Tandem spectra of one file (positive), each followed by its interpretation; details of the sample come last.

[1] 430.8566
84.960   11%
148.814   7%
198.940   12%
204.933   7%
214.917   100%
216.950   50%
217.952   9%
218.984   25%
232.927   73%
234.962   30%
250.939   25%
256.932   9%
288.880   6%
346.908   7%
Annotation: Reads as inorganic or metal-containing ion. It comes off at 1.1 min.

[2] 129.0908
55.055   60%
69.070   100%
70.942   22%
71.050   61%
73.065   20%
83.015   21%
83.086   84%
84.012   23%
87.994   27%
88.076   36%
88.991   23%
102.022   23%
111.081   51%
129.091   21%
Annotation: C7H13O2+; most likely C7H12O2 as [M+H]+. No structure assigned. This scan alone may not settle the call. It comes off at 1.0 min.
Peaks: 55.055 C4H7+ (C3H6O2 lost) | 69.070 C5H9+ (C2H4O2 lost) | 71.050 C4H7O+ (C3H6O lost) | 73.065 C4H9O+ (C3H4O lost) | 83.086 C6H11+ (CH2O2 lost) | 111.081 C7H11O+ (H2O lost) | 129.091 precursor

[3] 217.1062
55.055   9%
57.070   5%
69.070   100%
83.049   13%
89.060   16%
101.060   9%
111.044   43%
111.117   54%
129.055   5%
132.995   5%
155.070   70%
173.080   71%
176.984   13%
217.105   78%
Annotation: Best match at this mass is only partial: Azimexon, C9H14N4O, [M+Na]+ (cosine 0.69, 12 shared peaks). Candidate ion formulas, none certain: C10H17O5+ 0.85. The first would be C10H16O5 as [M+H]+. Assuming C10H17O5+: main product ions: 173.080 C8H13O4+, 155.070 C8H11O3+, 129.055 C6H9O3+, 111.117 C8H15+, 111.044 C6H7O2+, 101.060 C5H9O2+, 89.060 C4H9O2+, 83.049 C5H7O+, 69.070 C5H9+, 57.070 C4H9+, 55.055 C4H7+. It comes off at 0.9 min.

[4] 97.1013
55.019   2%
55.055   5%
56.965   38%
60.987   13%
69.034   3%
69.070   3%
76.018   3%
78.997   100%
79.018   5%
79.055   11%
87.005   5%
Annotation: Ion formula probably C7H13+. The call may need more than this one scan. Some main peaks are unassigned, so the spectrum may be mixed. It comes off at 1.0 min.

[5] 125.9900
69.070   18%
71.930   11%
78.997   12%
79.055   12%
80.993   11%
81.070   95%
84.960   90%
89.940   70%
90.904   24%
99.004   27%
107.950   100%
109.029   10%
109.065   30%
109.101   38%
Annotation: Reads as inorganic or metal-containing ion. This scan alone may not settle the call. It comes off at 0.9 min.

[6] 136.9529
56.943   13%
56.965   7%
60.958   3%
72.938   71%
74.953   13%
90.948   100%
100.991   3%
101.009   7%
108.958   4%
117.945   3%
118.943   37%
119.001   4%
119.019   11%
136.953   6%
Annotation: Reads as inorganic or metal-containing ion. It comes off at 1.1 min.

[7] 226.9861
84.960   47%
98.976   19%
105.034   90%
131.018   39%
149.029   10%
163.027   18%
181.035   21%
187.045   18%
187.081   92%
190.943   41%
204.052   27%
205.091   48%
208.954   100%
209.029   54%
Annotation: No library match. No confident formula. It comes off at 1.1 min.

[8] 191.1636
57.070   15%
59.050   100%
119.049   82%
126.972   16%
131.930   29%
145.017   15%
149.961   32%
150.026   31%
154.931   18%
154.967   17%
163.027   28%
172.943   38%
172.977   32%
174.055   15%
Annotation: Ion formula probably C10H23O3+. Some main peaks are unassigned, so the spectrum may be mixed. It comes off at 0.9 min.

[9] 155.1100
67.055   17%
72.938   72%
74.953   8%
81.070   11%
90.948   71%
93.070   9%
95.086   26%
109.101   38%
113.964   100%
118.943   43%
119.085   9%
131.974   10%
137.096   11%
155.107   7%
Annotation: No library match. No confident formula. It comes off at 1.0 min.

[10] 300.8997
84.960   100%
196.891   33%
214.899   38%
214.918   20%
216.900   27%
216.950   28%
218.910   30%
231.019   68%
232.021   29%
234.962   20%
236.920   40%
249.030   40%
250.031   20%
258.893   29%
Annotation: Reads as inorganic or metal-containing ion. It comes off at 1.1 min.

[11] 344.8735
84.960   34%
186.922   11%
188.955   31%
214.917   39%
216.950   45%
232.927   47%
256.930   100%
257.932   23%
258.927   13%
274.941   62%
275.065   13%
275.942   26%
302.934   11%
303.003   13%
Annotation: Reads as inorganic or metal-containing ion. It comes off at 1.1 min.

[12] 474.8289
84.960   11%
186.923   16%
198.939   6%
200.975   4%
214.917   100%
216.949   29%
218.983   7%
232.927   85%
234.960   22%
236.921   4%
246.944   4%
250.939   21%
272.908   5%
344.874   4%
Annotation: Reads as inorganic or metal-containing ion. It comes off at 1.1 min.

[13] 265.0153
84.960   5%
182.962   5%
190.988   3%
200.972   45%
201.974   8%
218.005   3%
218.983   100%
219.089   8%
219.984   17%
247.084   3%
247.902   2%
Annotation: Reads as inorganic or metal-containing ion. It comes off at 1.1 min.

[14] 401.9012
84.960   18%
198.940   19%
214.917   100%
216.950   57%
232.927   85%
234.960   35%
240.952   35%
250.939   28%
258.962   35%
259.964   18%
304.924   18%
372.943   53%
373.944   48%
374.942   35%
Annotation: Reads as inorganic or metal-containing ion. It comes off at 1.2 min.

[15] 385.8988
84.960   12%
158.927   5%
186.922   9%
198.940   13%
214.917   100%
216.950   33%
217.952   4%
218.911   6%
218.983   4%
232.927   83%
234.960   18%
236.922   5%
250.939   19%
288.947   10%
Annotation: Reads as inorganic or metal-containing ion. It comes off at 1.2 min.

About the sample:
Listed for the study as a whole: Bacteria, Fungi
MS platform: Q Exactive Plus
Material: building material coupon swab
Setting: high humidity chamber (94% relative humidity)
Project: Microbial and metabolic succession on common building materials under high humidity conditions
Keywords: metabolomics, built environment
Accession: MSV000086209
